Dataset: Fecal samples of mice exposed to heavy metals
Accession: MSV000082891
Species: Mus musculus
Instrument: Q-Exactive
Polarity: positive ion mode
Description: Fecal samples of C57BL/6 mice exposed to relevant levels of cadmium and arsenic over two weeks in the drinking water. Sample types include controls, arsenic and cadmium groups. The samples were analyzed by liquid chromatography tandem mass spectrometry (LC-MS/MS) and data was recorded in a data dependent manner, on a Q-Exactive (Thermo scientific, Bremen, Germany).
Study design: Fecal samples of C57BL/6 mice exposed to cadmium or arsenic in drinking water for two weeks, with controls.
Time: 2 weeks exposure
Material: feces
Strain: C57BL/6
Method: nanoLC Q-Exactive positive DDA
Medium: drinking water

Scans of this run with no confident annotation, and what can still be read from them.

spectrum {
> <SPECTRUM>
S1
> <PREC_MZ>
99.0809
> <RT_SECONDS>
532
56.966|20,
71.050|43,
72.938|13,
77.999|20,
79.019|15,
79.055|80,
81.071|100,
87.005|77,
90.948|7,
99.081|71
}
Composition C6H11O+; not identified further.

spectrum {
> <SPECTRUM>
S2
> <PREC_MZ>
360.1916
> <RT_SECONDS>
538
70.066|100 "C4H8N+",
86.097|46 "C5H12N+",
116.071|31 "C5H10NO2+",
120.081|31 "C8H10N+",
200.140|73 "C9H18N3O2+",
201.143|28,
213.124|71 "C10H17N2O3+",
217.134|75 "C13H17N2O+",
245.129|24 "C14H17N2O2+",
256.097|22 "C15H14NO3+"
}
[M+H]+ of C19H25N3O4; probably Phe-Pro-Pro, NC(Cc1ccccc1)C(=O)N1CCCC1C(=O)N1CCCC1C(=O)O or a near isomer.
Ranked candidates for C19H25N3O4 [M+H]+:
Phe-Pro-Pro, NC(Cc1ccccc1)C(=O)N1CCCC1C(=O)N1CCCC1C(=O)O 72%
not listed 28%

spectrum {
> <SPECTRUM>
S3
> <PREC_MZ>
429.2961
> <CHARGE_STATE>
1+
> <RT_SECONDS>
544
70.066|57 "C4H8N+",
72.082|82 "C4H10N+",
86.097|22 "C5H12N+",
116.071|24 "C5H10NO2+",
286.181|19,
340.228|100 "C22H30NO2+",
357.254|66 "C22H33N2O2+",
358.237|19,
375.265|37 "C22H35N2O3+",
393.276|17 "C22H37N2O4+"
}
C22H41N2O6+; most likely C22H40N2O6 as [M+H]+. No structure assigned.

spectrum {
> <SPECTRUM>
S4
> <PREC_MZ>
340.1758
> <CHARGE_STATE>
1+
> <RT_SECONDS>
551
73.029|4,
84.081|4 "C5H10N+",
149.060|5 "C9H9O2+",
162.055|16 "C9H8NO2+",
178.050|13 "C9H8NO3+",
179.071|9 "C10H11O3+",
190.050|7,
191.071|19 "C11H11O3+",
208.061|6 "C10H10NO4+",
209.081|100 "C11H13O4+"
}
C17H26NO6+; most likely C17H25NO6 as [M+H]+. No structure assigned.

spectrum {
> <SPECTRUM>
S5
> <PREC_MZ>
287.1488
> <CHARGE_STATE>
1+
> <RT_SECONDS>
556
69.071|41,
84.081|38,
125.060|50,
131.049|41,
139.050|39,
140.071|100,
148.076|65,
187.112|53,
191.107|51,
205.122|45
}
Small ions: 139.050 C6H7N2O2+, 84.081 C5H10N+, 69.071 C5H9+. Commonly read as 84.081 (lysine or pipecolate immonium), though other structures fit. No confident formula. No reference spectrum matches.

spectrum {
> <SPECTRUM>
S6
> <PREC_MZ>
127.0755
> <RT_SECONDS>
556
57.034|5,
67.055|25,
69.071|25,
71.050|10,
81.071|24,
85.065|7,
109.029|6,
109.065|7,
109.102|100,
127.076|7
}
C7H11O2+; most likely C7H10O2 as [M+H]+. No structure assigned. Some main peaks are unassigned, so the spectrum may be mixed.

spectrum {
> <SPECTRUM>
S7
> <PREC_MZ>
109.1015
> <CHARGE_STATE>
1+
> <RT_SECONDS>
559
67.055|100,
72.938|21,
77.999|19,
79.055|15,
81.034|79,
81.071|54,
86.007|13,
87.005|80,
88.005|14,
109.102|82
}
Composition C8H13+; not identified further.

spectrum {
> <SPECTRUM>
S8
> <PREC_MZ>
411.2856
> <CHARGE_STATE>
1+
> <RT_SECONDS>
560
70.066|20 "C4H8N+",
72.082|100 "C4H10N+",
84.081|9 "C5H10N+",
95.050|11 "C6H7O+",
218.118|17 "C13H16NO2+",
286.181|9,
340.228|20 "C22H30NO2+",
357.254|13 "C22H33N2O2+",
358.238|11 "C22H32NO3+",
375.265|13 "C22H35N2O3+"
}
Tentative composition C22H39N2O5+. A better scan would help confirm this.

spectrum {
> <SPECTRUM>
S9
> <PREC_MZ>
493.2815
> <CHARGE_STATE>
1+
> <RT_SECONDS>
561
84.081|12 "C5H10N+",
98.097|13 "C6H12N+",
155.118|20 "C8H15N2O+",
214.192|15 "C11H24N3O+",
229.203|25 "C11H25N4O+",
251.071|15 "C16H11O3+",
265.086|40 "C17H13O3+",
450.240|10 "C26H32N3O4+",
464.255|20 "C27H34N3O4+",
493.283|100 "precursor"
}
Tentatively O=C1C2c3cc(ccc3OC2c2ccc(O)cc2)C2CC(O)=NCCCN1CCCCNCCCN2 or a related isomer (C28H36N4O4, [M+H]+).
Ranked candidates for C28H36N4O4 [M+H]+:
O=C1C2c3cc(ccc3OC2c2ccc(O)cc2)C2CC(O)=NCCCN1CCCCNCCCN2 35%
O=C1CC2NCCCNCCCCN(CCCN1)C(=O)C=Cc1ccc(O)c(c1)Oc1ccc2cc1 12%
O=C1CC2NCCCNCCCCN(CCCN1)C(=O)C1c3c(cccc32)OC1c1ccc(O)cc1 11%
O=C1CC2NCCCCNCCCN(CCCN1)C(=O)C1c3cc2ccc3OC1c1ccc(O)cc1 6%
not listed 36%

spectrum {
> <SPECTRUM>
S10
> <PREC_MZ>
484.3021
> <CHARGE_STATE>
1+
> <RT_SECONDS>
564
70.066|3 "C4H8N+",
110.072|23 "C5H8N3+",
112.087|3 "C5H10N3+",
156.077|37 "C6H10N3O2+",
293.212|3 "C18H29O3+",
354.203|10 "C17H28N3O5+",
438.297|18 "C23H40N3O5+",
448.282|4 "C24H38N3O5+",
466.293|6 "C24H40N3O6+",
484.303|100 "precursor"
}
Tentative composition C24H42N3O7+. This ion alone may not settle the call.

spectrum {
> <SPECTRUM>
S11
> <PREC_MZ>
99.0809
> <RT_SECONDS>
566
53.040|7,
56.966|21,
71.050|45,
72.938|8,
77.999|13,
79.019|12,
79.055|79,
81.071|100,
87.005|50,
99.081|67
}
Composition C6H11O+; not identified further.

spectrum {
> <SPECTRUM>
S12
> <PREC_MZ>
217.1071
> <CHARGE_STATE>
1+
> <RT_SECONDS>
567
69.071|21 "C5H9+",
89.060|20 "C4H9O2+",
101.060|14 "C5H9O2+",
111.045|67 "C6H7O2+",
111.117|17 "C8H15+",
129.055|16 "C6H9O3+",
155.071|92 "C8H11O3+",
173.081|100 "C8H13O4+",
199.097|13 "C10H15O4+",
217.108|54 "precursor"
}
Tentatively Lactone G (AA-DEG), O=C1CCCCC(=O)OCCOCCO1 (C10H16O5, [M+H]+).
Ranked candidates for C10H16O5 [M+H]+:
Lactone G (AA-DEG), O=C1CCCCC(=O)OCCOCCO1 59%
not listed 41%

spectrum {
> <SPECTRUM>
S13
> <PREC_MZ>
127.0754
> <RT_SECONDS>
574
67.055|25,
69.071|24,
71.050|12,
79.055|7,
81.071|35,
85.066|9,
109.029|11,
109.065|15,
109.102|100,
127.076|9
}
C7H11O2+; most likely C7H10O2 as [M+H]+. No structure assigned.

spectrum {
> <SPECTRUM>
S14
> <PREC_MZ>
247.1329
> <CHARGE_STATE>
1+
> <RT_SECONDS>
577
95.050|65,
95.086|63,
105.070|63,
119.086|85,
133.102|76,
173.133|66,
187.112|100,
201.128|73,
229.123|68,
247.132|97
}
Losses from the precursor: H2O to 229.123, CH2O2 to 201.128, C2H4O2 to 187.112, C2H2O3 to 173.133. Small ions: 173.133 C13H17+, 133.102 C10H13+, 119.086 C9H11+, 105.070 C8H9+, 95.086 C7H11+, 95.050 C6H7O+. No confident formula. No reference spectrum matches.

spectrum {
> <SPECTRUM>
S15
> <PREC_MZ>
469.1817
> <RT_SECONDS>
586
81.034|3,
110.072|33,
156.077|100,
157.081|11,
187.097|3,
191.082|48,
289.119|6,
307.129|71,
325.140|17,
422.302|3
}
Losses from the precursor: C6H10O5 to 307.129. Small ions: 156.077 C6H10N3O2+, 110.072 C5H8N3+. Commonly read as 110.072 (histidine immonium), though other structures fit. No confident formula. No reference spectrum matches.

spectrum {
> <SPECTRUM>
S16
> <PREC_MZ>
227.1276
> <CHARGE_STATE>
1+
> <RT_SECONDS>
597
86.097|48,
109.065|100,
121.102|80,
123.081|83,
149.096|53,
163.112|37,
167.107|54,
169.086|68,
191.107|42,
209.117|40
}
Losses from the precursor: H2O to 209.117, 2 H2O to 191.107, C2H4O2 to 167.107, CH2O2 + H2O to 163.112. Small ions: 123.081 C8H11O+, 121.102 C9H13+, 109.065 C7H9O+, 86.097 C5H12N+. Commonly read as 86.097 (leucine or isoleucine immonium), though other structures fit. No confident formula. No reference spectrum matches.

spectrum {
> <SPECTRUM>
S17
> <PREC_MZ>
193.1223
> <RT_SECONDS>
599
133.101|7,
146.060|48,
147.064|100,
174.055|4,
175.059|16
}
Composition C12H17O2+; not identified further. A better scan would help confirm this. Some main peaks are unassigned, so the spectrum may be mixed.

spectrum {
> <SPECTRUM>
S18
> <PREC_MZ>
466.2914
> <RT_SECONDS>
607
84.081|2 "C5H10N+",
110.072|5 "C5H8N3+",
156.077|8 "C6H10N3O2+",
320.197|5 "C17H26N3O3+",
362.208|7 "C19H28N3O4+",
407.230|4,
420.286|21 "C23H38N3O4+",
422.302|3 "C23H40N3O4+",
425.240|21,
466.292|100 "precursor"
}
C24H40N3O6+; most likely C24H39N3O6 as [M+H]+. No structure assigned. Class: Carboxylic acids and derivatives. A better scan would help confirm this.

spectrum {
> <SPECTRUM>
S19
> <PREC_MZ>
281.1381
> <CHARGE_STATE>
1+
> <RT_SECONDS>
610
123.081|33 "C8H11O+",
162.022|100,
171.117|34 "C13H15+",
199.112|37 "C14H15O+",
203.107|36 "C13H15O2+",
207.066|42 "C11H11O4+",
217.123|74 "C14H17O2+",
245.118|67 "C15H17O3+",
263.129|32 "C15H19O4+",
281.137|43 "precursor"
}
C15H21O5+; most likely C15H20O5 as [M+H]+. No structure assigned.

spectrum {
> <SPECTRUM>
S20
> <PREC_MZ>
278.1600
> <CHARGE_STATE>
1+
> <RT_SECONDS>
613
69.071|13 "C5H9+",
84.045|11 "C4H6NO+",
97.065|80 "C6H9O+",
101.060|13 "C5H9O2+",
115.076|100 "C6H11O2+",
120.081|15 "C8H10N+",
121.085|12,
125.060|24 "C7H9O2+",
130.050|27 "C5H8NO3+",
149.024|24 "C8H5O3+"
}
Tentative composition C12H24NO6+.

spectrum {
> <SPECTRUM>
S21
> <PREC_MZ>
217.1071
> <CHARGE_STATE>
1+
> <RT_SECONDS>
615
69.071|18 "C5H9+",
89.060|18 "C4H9O2+",
101.060|15 "C5H9O2+",
111.045|72 "C6H7O2+",
111.117|16 "C8H15+",
125.096|18 "C8H13O+",
155.070|92 "C8H11O3+",
173.081|100 "C8H13O4+",
199.097|12 "C10H15O4+",
217.107|63 "precursor"
}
C10H17O5+; most likely C10H16O5 as [M+H]+. No structure assigned.
Ranked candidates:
Lactone G (AA-DEG), O=C1CCCCC(=O)OCCOCCO1 as [M+H]+ 30%
bis(2-hydroxyethyl) hexanedioate, O=C(CCCCC(=O)OCCO)OCCO as [M+H-H2O]+ 10%
6-[2-(2-hydroxyethoxy)ethoxy]-6-oxohexanoic acid, O=C(O)CCCCC(=O)OCCOCCO as [M+H-H2O]+ 9%
not listed 51%

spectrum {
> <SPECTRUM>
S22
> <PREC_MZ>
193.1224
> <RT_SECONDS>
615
67.055|6 "C5H7+",
91.055|13 "C7H7+",
105.070|10 "C8H9+",
131.086|10 "C10H11+",
133.101|100 "C10H13+",
146.060|8,
147.064|15,
147.117|16 "C11H15+",
175.112|13 "C12H15O+",
193.123|30 "precursor"
}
[M+H-H2O]+ of C12H18O3; probably Jasmonic acid, CCC=CCC1C(=O)CCC1CC(=O)O or a near isomer.
Ranked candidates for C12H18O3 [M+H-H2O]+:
Jasmonic acid, CCC=CCC1C(=O)CCC1CC(=O)O 37%
not listed 63%

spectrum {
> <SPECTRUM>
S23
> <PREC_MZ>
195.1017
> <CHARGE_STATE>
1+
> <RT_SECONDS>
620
79.055|44 "C6H7+",
93.071|63 "C7H9+",
107.086|81 "C8H11+",
121.102|52 "C9H13+",
135.081|50 "C9H11O+",
135.117|64,
145.029|54,
149.096|51 "C10H13O+",
177.055|100,
177.164|71
}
Composition C11H15O3+; not identified further.

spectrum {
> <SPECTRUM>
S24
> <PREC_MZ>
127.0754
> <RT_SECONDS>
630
57.034|10 "C3H5O+",
67.055|27 "C5H7+",
69.071|25 "C5H9+",
71.050|10 "C4H7O+",
81.071|31 "C6H9+",
85.029|8 "C4H5O2+",
85.065|9 "C5H9O+",
109.065|12 "C7H9O+",
109.102|100,
127.076|16 "precursor"
}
C7H11O2+; most likely C7H10O2 as [M+H]+. No structure assigned.

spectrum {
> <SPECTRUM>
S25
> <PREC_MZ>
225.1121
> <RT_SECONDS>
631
95.086|73 "C7H11+",
107.086|59 "C8H11+",
123.081|53 "C8H11O+",
137.096|64 "C9H13O+",
161.096|79 "C11H13O+",
164.071|57,
165.092|100 "C10H13O2+",
179.106|93,
207.114|100,
207.139|61
}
C12H17O4+; most likely C12H16O4 as [M+H]+. No structure assigned.

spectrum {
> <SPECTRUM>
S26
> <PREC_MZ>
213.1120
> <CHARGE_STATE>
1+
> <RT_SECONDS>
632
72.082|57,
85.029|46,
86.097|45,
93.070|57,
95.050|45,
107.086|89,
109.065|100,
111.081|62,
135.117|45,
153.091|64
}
Losses from the precursor: C2H4O2 to 153.091. Small ions: 135.117 C10H15+, 111.081 C7H11O+, 109.065 C7H9O+, 107.086 C8H11+, 95.050 C6H7O+, 93.070 C7H9+, 85.029 C4H5O2+, 72.082 C4H10N+. No confident formula. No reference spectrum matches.

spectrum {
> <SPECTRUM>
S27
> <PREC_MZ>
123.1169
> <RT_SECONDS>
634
55.055|4 "C4H7+",
67.055|30 "C5H7+",
79.055|45 "C6H7+",
81.071|62 "C6H9+",
93.071|4 "C7H9+",
95.050|100,
95.086|24 "C7H11+",
105.034|6,
105.045|7,
123.117|24 "precursor"
}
Composition C9H15+; not identified further.

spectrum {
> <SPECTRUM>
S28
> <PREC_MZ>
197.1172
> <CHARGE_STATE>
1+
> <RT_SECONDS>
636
95.086|15 "C7H11+",
107.086|18 "C8H11+",
109.102|22 "C8H13+",
123.081|29 "C8H11O+",
135.117|15 "C10H15+",
137.060|100 "C8H9O2+",
137.096|20 "C9H13O+",
161.096|14 "C11H13O+",
179.107|40 "C11H15O2+",
197.117|27 "precursor"
}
Tentatively Loliolide, CC1(C)CC(O)CC2(C)OC(=O)C=C12 (C11H16O3, [M+H]+).
Ranked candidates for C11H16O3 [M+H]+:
Loliolide, CC1(C)CC(O)CC2(C)OC(=O)C=C12 61%
not listed 39%

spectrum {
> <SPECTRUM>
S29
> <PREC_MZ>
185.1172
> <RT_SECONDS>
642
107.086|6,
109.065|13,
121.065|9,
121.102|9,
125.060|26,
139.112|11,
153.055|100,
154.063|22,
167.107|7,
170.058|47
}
Composition C10H17O3+; not identified further. Some main peaks are unassigned, so the spectrum may be mixed.

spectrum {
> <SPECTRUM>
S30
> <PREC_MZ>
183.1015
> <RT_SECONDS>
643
95.050|46 "C6H7O+",
123.044|100 "C7H7O2+",
140.047|20 "C7H8O3+•",
155.070|47 "C8H11O3+"
}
C10H15O3+; most likely C10H14O3 as [M+H]+. No structure assigned. A better scan would help confirm this.
Ranked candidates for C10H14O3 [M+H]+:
Ramulosin, CC1CC2CCCC(O)=C2C(=O)O1 9%
Xylariolide F, Cc1oc(=O)ccc1CCC(C)O 4%
not listed 87%

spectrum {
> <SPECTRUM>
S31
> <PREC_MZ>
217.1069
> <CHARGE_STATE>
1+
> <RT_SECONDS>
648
69.071|21 "C5H9+",
83.050|13 "C5H7O+",
89.060|20 "C4H9O2+",
101.060|15 "C5H9O2+",
111.045|82 "C6H7O2+",
111.117|18 "C8H15+",
129.055|14 "C6H9O3+",
155.071|96 "C8H11O3+",
173.081|100 "C8H13O4+",
217.107|58 "precursor"
}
Tentatively Lactone G (AA-DEG), O=C1CCCCC(=O)OCCOCCO1 (C10H16O5, [M+H]+).
Ranked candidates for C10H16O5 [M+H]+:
Lactone G (AA-DEG), O=C1CCCCC(=O)OCCOCCO1 60%
not listed 40%

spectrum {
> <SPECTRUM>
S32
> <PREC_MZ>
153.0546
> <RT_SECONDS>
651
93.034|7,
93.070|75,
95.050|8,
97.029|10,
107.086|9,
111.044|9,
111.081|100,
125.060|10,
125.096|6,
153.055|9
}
Composition C8H9O3+; not identified further.

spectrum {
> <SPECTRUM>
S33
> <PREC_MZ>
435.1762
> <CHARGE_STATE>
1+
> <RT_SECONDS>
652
57.034|42 "C3H5O+",
75.045|53 "C3H7O2+",
93.055|100 "C3H9O3+",
106.066|11 "C7H8N+",
132.045|53 "C8H6NO+",
150.055|13 "C8H8NO2+",
225.103|8 "C14H13N2O+",
269.093|7 "C15H13N2O3+",
325.119|6 "C18H17N2O4+",
417.166|4
}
Tentative composition C21H27N2O8+.
Ranked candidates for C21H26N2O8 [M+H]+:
O=C(Nc1ccc(Cc2ccc(NC(=O)OCC(O)CO)cc2)cc1)OCC(O)CO (in silico) 18%
not listed 82%

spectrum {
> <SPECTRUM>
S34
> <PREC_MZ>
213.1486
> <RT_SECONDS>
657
93.070|58 "C7H9+",
95.050|48 "C6H7O+",
107.086|94 "C8H11+",
135.081|59 "C9H11O+",
137.060|64,
149.096|47 "C10H13O+",
153.091|55 "C9H13O2+",
177.091|84,
195.102|57,
195.138|100 "C12H19O2+"
}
C12H21O3+; most likely C12H20O3 as [M+H]+. No structure assigned.
